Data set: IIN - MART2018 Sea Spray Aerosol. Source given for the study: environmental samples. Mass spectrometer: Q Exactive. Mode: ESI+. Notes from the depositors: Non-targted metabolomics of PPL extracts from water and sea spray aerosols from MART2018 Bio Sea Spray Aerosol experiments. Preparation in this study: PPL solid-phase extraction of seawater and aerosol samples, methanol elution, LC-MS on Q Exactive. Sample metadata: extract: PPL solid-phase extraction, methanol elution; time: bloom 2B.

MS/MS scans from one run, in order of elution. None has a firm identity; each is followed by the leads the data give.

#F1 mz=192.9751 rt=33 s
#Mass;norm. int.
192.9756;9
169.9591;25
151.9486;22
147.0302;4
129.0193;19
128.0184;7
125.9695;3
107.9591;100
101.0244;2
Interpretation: Likely calcium adduct ion: CaC3H4N3O3Na+.

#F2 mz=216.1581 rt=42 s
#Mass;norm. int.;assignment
216.1579;67;precursor
198.1475;100;C11H20NO2+
180.1367;6;C11H18NO+
174.9539;3;
169.9485;3;
151.9377;22;
133.9267;4;
Interpretation: C11H22NO3+; most likely C11H21NO3 as [M+H]+. No structure assigned.
Possible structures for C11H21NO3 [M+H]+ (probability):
12% 11-amino-11-oxoundecanoic acid, NC(=O)CCCCCCCCCC(=O)O (in silico)
88% something else

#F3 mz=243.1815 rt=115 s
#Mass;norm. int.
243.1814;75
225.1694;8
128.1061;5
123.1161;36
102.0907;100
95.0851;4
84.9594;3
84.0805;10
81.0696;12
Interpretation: Fragments with one fitting formula: 123.1161 C9H15+, 102.0907 C5H12NO+, 84.0805 C5H10N+, 81.0696 C6H9+.

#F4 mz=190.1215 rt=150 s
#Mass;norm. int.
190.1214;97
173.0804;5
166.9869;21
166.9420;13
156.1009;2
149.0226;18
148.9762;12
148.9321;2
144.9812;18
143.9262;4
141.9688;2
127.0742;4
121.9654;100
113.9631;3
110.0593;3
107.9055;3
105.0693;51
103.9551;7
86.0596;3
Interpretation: Composition C12H16NO+; not identified further. Much of the strong signal is not assigned to this ion.

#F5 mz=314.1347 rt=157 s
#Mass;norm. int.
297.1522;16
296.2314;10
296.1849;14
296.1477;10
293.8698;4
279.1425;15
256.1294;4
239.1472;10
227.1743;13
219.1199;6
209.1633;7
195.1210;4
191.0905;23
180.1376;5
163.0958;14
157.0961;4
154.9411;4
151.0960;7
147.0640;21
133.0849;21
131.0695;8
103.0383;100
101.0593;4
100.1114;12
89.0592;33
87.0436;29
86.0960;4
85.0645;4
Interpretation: Fragments with one fitting formula: 133.0849 C6H13O3+, 131.0695 C6H11O3+, 103.0383 C4H7O3+, 100.1114 C6H14N+, 89.0592 C4H9O2+, 87.0436 C4H7O2+. Ranked ion formulas (unconfirmed): C11H25NO7P+ (score 0.16, explains 64%).

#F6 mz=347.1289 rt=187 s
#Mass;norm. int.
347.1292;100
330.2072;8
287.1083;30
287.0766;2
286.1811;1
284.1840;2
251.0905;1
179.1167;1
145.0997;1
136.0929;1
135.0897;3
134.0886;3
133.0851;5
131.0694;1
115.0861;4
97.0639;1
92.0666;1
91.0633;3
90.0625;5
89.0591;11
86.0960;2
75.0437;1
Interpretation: Mass differences fit C2H4O2 to 287.1083. Fragments with one fitting formula: 133.0851 C6H13O3+, 115.0861 C5H11N2O+, 89.0591 C4H9O2+, 86.0960 C5H12N+.

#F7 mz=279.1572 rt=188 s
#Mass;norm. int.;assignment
261.0742;10;
233.0795;3;
221.0431;13;
219.0640;26;
195.0640;2;
193.0482;2;
191.0691;10;C11H11O3+
163.0745;3;
149.0578;2;
149.0224;100;C8H5O3+
120.0800;4;
111.0433;20;C6H7O2+
Interpretation: C16H23O4+; most likely C16H22O4 as [M+H]+. No structure assigned. Likely class: Benzene and substituted derivatives.

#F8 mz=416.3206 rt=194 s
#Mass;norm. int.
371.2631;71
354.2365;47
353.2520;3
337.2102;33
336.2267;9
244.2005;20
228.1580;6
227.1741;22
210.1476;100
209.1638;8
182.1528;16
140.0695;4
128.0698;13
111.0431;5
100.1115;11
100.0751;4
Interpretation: Mass differences fit C2H7N to 371.2631. Fragments with one fitting formula: 128.0698 C6H10NO2+, 111.0431 C6H7O2+, 100.1115 C6H14N+.

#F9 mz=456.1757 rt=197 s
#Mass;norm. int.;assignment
456.1753;100;precursor
438.1638;7;C22H29ClNO6+
412.1852;1;C21H31ClNO5+
396.1507;2;
340.3994;1;
287.1319;1;
214.0610;6;C10H13ClNO2+
207.1003;1;C12H15O3+
196.0510;14;C10H11ClNO+
172.0255;1;
165.0921;1;
160.0737;1;C10H10NO+
155.0694;13;C8H11O3+
147.0797;1;C10H11O+
137.0587;2;C8H9O2+
120.0802;1;C8H10N+
111.0430;1;C6H7O2+
109.0640;2;C7H9O+
97.0644;1;C6H9O+
95.0485;2;C6H7O+
93.0691;2;C7H9+
91.0535;1;C7H7+
86.0957;2;C5H12N+
81.0694;1;C6H9+
79.0540;1;C6H7+
Interpretation: Best ion formula, uncertain: C22H31ClNO7+.
Possible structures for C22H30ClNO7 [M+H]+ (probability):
35% CC1(C)OC2OC(COCCCNC(=O)c3ccccc3Cl)C3OC(C)(C)OC3C2O1
65% something else

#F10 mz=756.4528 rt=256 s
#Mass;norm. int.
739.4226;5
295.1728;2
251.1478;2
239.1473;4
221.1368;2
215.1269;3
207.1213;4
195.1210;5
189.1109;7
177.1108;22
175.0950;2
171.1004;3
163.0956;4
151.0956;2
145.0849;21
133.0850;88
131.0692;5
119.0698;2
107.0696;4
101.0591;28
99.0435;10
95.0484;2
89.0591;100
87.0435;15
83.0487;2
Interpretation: Fragments with one fitting formula: 145.0849 C7H13O3+, 133.0850 C6H13O3+, 101.0591 C5H9O2+, 99.0435 C5H7O2+, 89.0591 C4H9O2+, 87.0435 C4H7O2+.

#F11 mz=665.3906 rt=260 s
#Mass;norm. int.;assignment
239.1477;2;
221.1368;2;
215.1258;2;
195.1214;2;
189.1111;3;
177.1109;18;C8H17O4+
145.0849;8;C7H13O3+
133.0850;79;C6H13O3+
131.0693;4;
127.0747;2;
107.0697;3;
101.0590;10;C5H9O2+
99.0434;3;
89.0592;100;C4H9O2+
87.0436;14;C4H7O2+
Interpretation: Best ion formula, uncertain: C29H61O16+.
Possible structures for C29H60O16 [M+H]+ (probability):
5% OCCOCCOCCOCCOCCOCCOCCOCC(O)COCCOCCOCCOCCOCCOCCO (in silico)
3% OCCOCCOCCOCCOCCOCCOCCOCCOCCOCCOCCOCCOCCOCC(O)CO (in silico)
3% OCCOCCOCCOCCOCCOCCOCCOCOCCOCCOCCOCCOCCOCCOCCO (in silico)
89% something else

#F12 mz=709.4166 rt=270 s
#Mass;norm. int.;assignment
239.1480;3;
215.1284;2;
177.1110;22;C8H17O4+
175.0961;2;
145.0851;9;C7H13O3+
133.0851;70;C6H13O3+
131.0692;4;
107.0696;3;
101.0591;12;C5H9O2+
99.0435;4;
89.0591;100;C4H9O2+
87.0436;15;C4H7O2+
86.0960;2;
Interpretation: Best ion formula, uncertain: C31H65O17+. This ion alone may not settle the call.

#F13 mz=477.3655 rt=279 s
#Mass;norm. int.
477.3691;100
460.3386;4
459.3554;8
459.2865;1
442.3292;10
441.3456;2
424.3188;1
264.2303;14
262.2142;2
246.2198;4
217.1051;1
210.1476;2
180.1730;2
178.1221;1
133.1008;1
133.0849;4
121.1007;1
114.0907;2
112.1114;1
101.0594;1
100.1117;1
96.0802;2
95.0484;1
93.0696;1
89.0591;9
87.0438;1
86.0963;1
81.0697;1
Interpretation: Mass differences fit NH3 to 460.3386, H2O to 459.3554, H2O + NH3 to 442.3292, 2 H2O to 441.3456. Fragments with one fitting formula: 133.1008 C10H13+, 133.0849 C6H13O3+, 121.1007 C9H13+, 114.0907 C6H12NO+, 112.1114 C7H14N+, 101.0594 C5H9O2+, 100.1117 C6H14N+, 96.0802 C6H10N+, 95.0484 C6H7O+, 93.0696 C7H9+, 89.0591 C4H9O2+, 87.0438 C4H7O2+, 86.0963 C5H12N+, 81.0697 C6H9+.

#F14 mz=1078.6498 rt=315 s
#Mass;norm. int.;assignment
283.1732;2;
221.1369;3;
215.1264;2;
177.1110;20;C8H17O4+
175.0954;4;
145.0849;4;
133.0850;70;C6H13O3+
131.0694;6;C6H11O3+
127.0744;2;
117.0902;2;
107.0696;3;
101.0591;8;C5H9O2+
99.0435;3;
89.0592;100;C4H9O2+
87.0436;25;C4H7O2+
83.0487;2;
Interpretation: Best ion formula, uncertain: C47H100NO25+.
Possible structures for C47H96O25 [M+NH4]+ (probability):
7% OCCOCCOCCOCCOCCOCCOCCOCCOCCOCCOCCOCCOCCOCCOCCOCCOCCOCCOCCOCCOCCOCCOCC(O)CO (in silico)
5% COC(O)COCCOCCOCCOCCOCCOCCOCCOCCOCCOCCOCCOCCOCCOCCOCCOCCOCCOCCOCCOCCOCCOCCO
88% something else

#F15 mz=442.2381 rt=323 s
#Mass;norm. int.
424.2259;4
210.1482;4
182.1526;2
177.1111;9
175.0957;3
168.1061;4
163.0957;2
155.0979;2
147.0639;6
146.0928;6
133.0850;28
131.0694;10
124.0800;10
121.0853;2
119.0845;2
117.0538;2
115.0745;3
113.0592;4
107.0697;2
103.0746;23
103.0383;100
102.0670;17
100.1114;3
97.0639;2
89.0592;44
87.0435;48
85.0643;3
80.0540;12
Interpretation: Fragments with one fitting formula: 133.0850 C6H13O3+, 131.0694 C6H11O3+, 103.0746 C5H11O2+, 103.0383 C4H7O3+, 89.0592 C4H9O2+, 87.0435 C4H7O2+. Ranked ion formulas (unconfirmed): C20H37NNaO8+ (score 0.39, explains 85%).

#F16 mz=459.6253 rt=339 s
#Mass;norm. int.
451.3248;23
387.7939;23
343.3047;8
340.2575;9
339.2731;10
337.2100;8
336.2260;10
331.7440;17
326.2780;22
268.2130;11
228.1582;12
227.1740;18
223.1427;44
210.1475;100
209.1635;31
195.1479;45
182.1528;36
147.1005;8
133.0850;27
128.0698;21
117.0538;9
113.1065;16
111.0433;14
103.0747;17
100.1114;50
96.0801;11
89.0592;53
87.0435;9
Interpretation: Fragments with one fitting formula: 147.1005 C7H15O3+, 133.0850 C6H13O3+, 128.0698 C6H10NO2+, 117.0538 C5H9O3+, 113.1065 C6H13N2+, 111.0433 C6H7O2+, 103.0747 C5H11O2+, 100.1114 C6H14N+, 96.0801 C6H10N+, 89.0592 C4H9O2+, 87.0435 C4H7O2+.

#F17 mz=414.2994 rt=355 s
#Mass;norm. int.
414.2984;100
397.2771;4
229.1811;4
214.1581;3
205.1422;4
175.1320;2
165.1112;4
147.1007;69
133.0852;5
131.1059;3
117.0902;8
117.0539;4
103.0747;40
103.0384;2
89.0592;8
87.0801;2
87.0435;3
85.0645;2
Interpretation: Fragments with one fitting formula: 165.1112 C7H17O4+, 147.1007 C7H15O3+, 133.0852 C6H13O3+, 131.1059 C7H15O2+, 117.0902 C6H13O2+, 117.0539 C5H9O3+, 103.0747 C5H11O2+, 89.0592 C4H9O2+. Ranked ion formulas (unconfirmed): C23H44NO3S+ (score 0.16, explains 80%).

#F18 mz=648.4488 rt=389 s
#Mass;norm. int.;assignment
604.4368;5;
249.1686;3;
235.1520;2;
205.1418;7;C10H21O4+
191.1266;12;C9H19O4+
177.1111;7;C8H17O4+
161.1160;9;C8H17O3+
159.1004;2;
156.1008;4;C8H14NO2+
147.1006;38;C7H15O3+
145.0849;4;
133.0850;42;C6H13O3+
131.1057;2;
131.0696;4;C6H11O3+
129.0901;4;
117.0903;5;C6H13O2+
117.0539;2;
115.0747;4;C6H11O2+
107.0696;3;
103.0747;45;C5H11O2+
103.0384;2;
101.0591;21;C5H9O2+
99.0797;2;
89.0592;100;C4H9O2+
87.0801;3;
87.0436;14;C4H7O2+
85.0644;4;
Interpretation: C30H66NO13+; most likely C30H62O13 as [M+NH4]+. No structure assigned. Likely class: Organooxygen compounds.

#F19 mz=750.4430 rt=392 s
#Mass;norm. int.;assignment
750.4363;18;precursor
219.1210;2;
205.1056;2;
191.1259;5;C9H19O4+
177.1109;8;C8H17O4+
175.0956;3;
161.0798;5;C7H13O4+
147.1006;7;C7H15O3+
133.0851;28;C6H13O3+
131.0694;16;C6H11O3+
117.0538;100;C5H9O3+
103.0747;8;C5H11O2+
103.0383;9;C4H7O3+
101.0590;3;
89.0592;35;C4H9O2+
87.0436;6;C4H7O2+
Interpretation: C33H68NO17+; most likely C33H64O17 as [M+NH4]+. No structure assigned. A better scan would help confirm this.
Possible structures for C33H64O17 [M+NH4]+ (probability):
4% COC(=O)COCCOCCOCCOCCOCCOCCOCCOCCOCCOCCOCCOCCOCC(=O)OC(C)(C)C
3% CC(C)(C)OC(=O)COCCOCCOCCOCCOCCOCCOCCOCCOCCOCCOCCOCCOCCC(=O)O
3% CCOC(=O)CCOCCOCCOCCOCCOCCOCCOCCOCCOCCOCCOCCOCCOCCC(=O)OC
90% something else
